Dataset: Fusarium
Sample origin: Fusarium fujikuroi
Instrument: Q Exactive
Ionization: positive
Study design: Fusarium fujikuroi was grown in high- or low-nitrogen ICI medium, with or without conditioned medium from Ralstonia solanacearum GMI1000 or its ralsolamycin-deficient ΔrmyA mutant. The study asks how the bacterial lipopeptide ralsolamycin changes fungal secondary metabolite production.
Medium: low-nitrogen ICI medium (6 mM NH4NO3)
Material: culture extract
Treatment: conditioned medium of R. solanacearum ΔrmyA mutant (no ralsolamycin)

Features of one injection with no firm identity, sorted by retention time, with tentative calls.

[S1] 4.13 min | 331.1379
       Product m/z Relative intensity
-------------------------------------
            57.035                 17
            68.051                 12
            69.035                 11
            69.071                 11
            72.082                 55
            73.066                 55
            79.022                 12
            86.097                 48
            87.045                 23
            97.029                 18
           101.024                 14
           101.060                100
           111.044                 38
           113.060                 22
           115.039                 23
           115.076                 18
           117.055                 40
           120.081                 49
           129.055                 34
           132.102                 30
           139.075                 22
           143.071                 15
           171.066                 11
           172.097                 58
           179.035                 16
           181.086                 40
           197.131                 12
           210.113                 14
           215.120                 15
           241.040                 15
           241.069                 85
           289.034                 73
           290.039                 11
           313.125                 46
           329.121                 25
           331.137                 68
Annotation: Small ions: 143.071 C7H11O3+, 129.055 C6H9O3+, 120.081 C8H10N+, 117.055 C5H9O3+, 115.039 C5H7O3+, 113.060 C6H9O2+, 111.044 C6H7O2+, 101.060 C5H9O2+, 101.024 C4H5O3+, 97.029 C5H5O2+, 87.045 C4H7O2+, 86.097 C5H12N+, 73.066 C4H9O+. Often a marker: 120.081 (phenylalanine immonium), 86.097 (leucine or isoleucine immonium); isomers are possible. No confident formula. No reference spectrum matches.

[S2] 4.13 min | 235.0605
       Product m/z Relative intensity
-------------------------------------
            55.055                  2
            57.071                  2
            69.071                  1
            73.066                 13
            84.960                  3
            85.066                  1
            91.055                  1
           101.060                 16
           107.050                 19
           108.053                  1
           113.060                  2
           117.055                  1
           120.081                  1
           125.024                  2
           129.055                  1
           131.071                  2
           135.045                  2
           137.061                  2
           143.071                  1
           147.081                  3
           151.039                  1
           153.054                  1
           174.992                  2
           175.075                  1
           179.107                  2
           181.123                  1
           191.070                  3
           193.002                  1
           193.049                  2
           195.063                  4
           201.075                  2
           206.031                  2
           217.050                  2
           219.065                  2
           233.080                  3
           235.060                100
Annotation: Tentative composition C12H11O5+. This spectrum alone may not be enough to confirm it.

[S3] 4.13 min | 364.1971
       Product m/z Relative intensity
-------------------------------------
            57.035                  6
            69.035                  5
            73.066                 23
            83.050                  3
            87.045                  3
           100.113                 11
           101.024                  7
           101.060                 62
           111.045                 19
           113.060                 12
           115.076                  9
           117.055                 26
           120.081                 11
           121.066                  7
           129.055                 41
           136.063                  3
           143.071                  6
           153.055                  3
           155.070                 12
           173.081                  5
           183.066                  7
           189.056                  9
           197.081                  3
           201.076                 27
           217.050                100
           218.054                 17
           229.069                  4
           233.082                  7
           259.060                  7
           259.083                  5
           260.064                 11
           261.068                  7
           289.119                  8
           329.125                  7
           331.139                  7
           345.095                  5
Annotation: Small ions: 143.071 C7H11O3+, 129.055 C6H9O3+, 121.066 C8H9O+, 120.081 C8H10N+, 117.055 C5H9O3+, 115.076 C6H11O2+, 113.060 C6H9O2+, 111.045 C6H7O2+, 101.060 C5H9O2+, 101.024 C4H5O3+, 100.113 C6H14N+. No confident formula. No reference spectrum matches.
